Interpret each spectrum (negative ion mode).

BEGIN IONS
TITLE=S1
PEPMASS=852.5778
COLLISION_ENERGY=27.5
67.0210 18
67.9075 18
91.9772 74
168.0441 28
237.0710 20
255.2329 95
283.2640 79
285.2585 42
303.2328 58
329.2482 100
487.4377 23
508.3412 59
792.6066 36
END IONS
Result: A weak lead: PC 38:5, C46H82NO8P, [M+HCOO]-. Confidence 0.64. Elutes at 10.4 min.
Assigned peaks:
m/z 168.0441 C4H11NO4P-
m/z 255.2329 C16H31O2-
m/z 283.2640 C18H35O2-
m/z 285.2585 C21H33-
m/z 303.2328 C20H31O2-
m/z 329.2482 C22H33O2-
m/z 487.4377 C29H59O5-
m/z 508.3412 C25H51NO7P-

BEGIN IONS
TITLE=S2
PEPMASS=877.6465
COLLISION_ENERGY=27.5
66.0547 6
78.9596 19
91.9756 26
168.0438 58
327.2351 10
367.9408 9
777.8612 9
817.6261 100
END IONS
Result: Likely the lipid SM 44:6;O2 (C49H89N2O6P, [M+HCOO]-). Confidence 0.80. Elutes at 10.4 min.
Assigned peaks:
m/z 78.9596 O3P-
m/z 168.0438 C4H11NO4P-
m/z 327.2351 C22H31O2-
m/z 817.6261 C48H86N2O6P- loss of C2H4O2

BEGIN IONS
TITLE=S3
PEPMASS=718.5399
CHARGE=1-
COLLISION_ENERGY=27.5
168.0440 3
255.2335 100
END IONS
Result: Likely the lipid PE 34:0 (C39H78NO8P, [M-H]-). Confidence 0.89. Elutes at 10.5 min.
Assigned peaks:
m/z 255.2335 C16H31O2-

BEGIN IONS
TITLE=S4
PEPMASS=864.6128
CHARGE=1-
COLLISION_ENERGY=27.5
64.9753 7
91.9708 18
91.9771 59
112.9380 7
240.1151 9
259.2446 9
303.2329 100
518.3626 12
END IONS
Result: A weak lead: PC O-40:6, C48H86NO7P, [M+HCOO]-. Confidence 0.62. Elutes at 10.5 min.
Assigned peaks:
m/z 259.2446 C19H31-
m/z 303.2329 C20H31O2-
m/z 518.3626 C27H53NO6P-

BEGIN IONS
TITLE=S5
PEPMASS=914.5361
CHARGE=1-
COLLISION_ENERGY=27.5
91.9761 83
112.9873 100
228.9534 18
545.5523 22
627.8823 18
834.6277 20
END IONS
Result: Ion formula probably C45H80F3NO12P-. Another ion of the same compound would help confirm this. Confidence 0.65. Elutes at 10.5 min.
Assigned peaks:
m/z 112.9873 C4HO4-

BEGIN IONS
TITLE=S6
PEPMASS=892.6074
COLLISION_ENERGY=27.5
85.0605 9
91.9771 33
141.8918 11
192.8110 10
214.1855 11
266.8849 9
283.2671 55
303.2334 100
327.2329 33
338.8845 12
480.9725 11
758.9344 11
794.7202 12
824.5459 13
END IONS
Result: Likely the lipid PC 40:6 (C48H84NO8P, [M+CH3COO]-). Confidence 0.79. The spectrum may be mixed. Elutes at 10.5 min.
Assigned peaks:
m/z 283.2671 C18H35O2-
m/z 303.2334 C20H31O2-
m/z 824.5459 C45H79NO10P- loss of C5H8

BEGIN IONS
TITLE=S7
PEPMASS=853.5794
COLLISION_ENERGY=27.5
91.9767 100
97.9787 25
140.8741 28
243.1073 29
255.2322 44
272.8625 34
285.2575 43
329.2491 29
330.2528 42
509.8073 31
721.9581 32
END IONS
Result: A weak lead: PC 38:5, C46H82NO8P, [M+HCOO]-. The selected precursor is its M+1 isotope peak. Confidence 0.57. Elutes at 10.5 min.

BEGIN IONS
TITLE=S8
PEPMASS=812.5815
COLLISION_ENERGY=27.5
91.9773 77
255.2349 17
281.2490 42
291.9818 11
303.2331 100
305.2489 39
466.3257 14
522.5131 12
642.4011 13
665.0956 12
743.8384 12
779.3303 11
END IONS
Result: A weak lead: PC O-36:4, C44H82NO7P, [M+HCOO]-. Confidence 0.50. Elutes at 10.5 min.
Assigned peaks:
m/z 255.2349 C16H31O2-
m/z 281.2490 C18H33O2-
m/z 303.2331 C20H31O2-
m/z 305.2489 C20H33O2-

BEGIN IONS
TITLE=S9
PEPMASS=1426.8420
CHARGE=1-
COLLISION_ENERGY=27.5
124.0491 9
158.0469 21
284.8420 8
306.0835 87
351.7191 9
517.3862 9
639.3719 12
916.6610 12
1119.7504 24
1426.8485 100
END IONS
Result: Ion formula probably C69H124N3O27-. Likely class: Sphingolipids. Confidence 0.89. Elutes at 10.6 min.
Assigned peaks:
m/z 158.0469 C6H8NO4-
m/z 306.0835 C11H16NO9-
m/z 1426.8485 C69H124N3O27- (precursor)

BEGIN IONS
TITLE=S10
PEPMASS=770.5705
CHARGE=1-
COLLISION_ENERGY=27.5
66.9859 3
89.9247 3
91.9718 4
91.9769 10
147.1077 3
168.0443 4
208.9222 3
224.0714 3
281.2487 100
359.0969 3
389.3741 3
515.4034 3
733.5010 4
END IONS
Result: C43H81NO8P-; most likely C43H82NO8P as [M-H]-. No structure assigned. Likely class: Glycerophospholipids. Confidence 0.83. Elutes at 10.6 min.
Possible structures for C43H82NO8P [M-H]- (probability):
PE-NMe2(18:1(11Z)/18:1(9Z)), CCCCCCC=CCCCCCCCCCC(=O)OCC(COP(=O)(O)OCCN(C)C)OC(=O)CCCCCCCC=CCCCCCCCC (11%)
not listed (89%)
Assigned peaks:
m/z 281.2487 C18H33O2-

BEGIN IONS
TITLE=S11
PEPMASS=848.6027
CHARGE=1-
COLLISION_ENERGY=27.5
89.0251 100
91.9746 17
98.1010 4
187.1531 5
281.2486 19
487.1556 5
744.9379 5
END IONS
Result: Ion formula probably C45H87NO11P-. Another ion of the same compound would help confirm this. Confidence 0.89. Elutes at 10.7 min.
Assigned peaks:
m/z 89.0251 C3H5O3-
m/z 281.2486 C18H33O2-

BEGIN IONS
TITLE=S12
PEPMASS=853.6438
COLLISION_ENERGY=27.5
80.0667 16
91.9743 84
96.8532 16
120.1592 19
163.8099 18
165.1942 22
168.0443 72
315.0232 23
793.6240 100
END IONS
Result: Ion formula probably C48H90N2O8P-. Confidence 0.65. Elutes at 10.7 min.
Assigned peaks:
m/z 168.0443 C4H11NO4P-
m/z 793.6240 C46H86N2O6P- loss of C2H4O2

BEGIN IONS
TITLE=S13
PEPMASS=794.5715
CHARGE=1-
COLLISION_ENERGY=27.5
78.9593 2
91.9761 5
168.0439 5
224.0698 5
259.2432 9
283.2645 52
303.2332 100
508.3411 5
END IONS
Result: C45H81NO8P-; most likely C45H82NO8P as [M-H]-. No structure assigned. Likely class: Glycerophospholipids. Confidence 0.98. Elutes at 10.8 min.
Possible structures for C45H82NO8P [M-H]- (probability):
PE-NMe2(18:0/20:4(5Z,8Z,11Z,14Z)), CCCCCC=CCC=CCC=CCC=CCCCC(=O)OC(COC(=O)CCCCCCCCCCCCCCCCC)COP(=O)(O)OCCN(C)C (30%)
PE-NMe2(20:4(8Z,11Z,14Z,17Z)/18:0), CCC=CCC=CCC=CCC=CCCCCCCC(=O)OCC(COP(=O)(O)OCCN(C)C)OC(=O)CCCCCCCCCCCCCCCCC (10%)
not listed (60%)
Assigned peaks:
m/z 168.0439 C4H11NO4P-
m/z 224.0698 C7H15NO5P-
m/z 259.2432 C19H31-
m/z 283.2645 C18H35O2-
m/z 303.2332 C20H31O2-
m/z 508.3411 C25H51NO7P-

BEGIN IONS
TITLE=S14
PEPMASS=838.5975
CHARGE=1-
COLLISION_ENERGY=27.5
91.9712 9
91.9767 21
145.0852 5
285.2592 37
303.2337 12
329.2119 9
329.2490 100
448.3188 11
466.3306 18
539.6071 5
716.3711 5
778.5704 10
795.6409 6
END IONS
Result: A weak lead: PC O-38:5, C46H84NO7P, [M+HCOO]-. Confidence 0.54. Elutes at 10.8 min.
Assigned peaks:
m/z 285.2592 C21H33-
m/z 303.2337 C20H31O2-
m/z 329.2490 C22H33O2-
m/z 466.3306 C23H49NO6P-

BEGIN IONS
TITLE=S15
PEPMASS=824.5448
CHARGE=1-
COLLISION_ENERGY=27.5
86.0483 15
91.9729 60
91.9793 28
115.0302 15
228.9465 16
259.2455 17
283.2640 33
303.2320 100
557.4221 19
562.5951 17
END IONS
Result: C45H79NO10P-; most likely C44H78NO8P as [M+HCOO]-. No structure assigned. Confidence 0.70. Elutes at 10.8 min.
Possible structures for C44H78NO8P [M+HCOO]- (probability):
PE-NMe(18:1(11Z)/20:4(8Z,11Z,14Z,17Z)), CCC=CCC=CCC=CCC=CCCCCCCC(=O)OC(COC(=O)CCCCCCCCCC=CCCCCCC)COP(=O)(O)OCCNC (6%)
PE-NMe(20:4(8Z,11Z,14Z,17Z)/18:1(11Z)), CCC=CCC=CCC=CCC=CCCCCCCC(=O)OCC(COP(=O)(O)OCCNC)OC(=O)CCCCCCCCCC=CCCCCCC (4%)
not listed (90%)
Assigned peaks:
m/z 259.2455 C19H31-
m/z 283.2640 C18H35O2-
m/z 303.2320 C20H31O2-

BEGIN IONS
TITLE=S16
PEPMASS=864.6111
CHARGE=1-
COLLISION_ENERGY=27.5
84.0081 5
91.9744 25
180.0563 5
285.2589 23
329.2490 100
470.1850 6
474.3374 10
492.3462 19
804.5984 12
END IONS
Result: Likely the lipid PC O-40:6 (C48H86NO7P, [M+HCOO]-). Confidence 0.86. Elutes at 10.8 min.
Assigned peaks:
m/z 84.0081 C3H2NO2-
m/z 285.2589 C21H33-
m/z 329.2490 C22H33O2-
m/z 492.3462 C25H51NO6P-

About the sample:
Organism or sample type: Mus musculus
Instrument: Thermo Q Exactive Orbitrap
This injection: medium: high-fat diet; material: blood plasma; treatment: dimethyl fumarate; diet: HFD; sample source: Plasma
Title: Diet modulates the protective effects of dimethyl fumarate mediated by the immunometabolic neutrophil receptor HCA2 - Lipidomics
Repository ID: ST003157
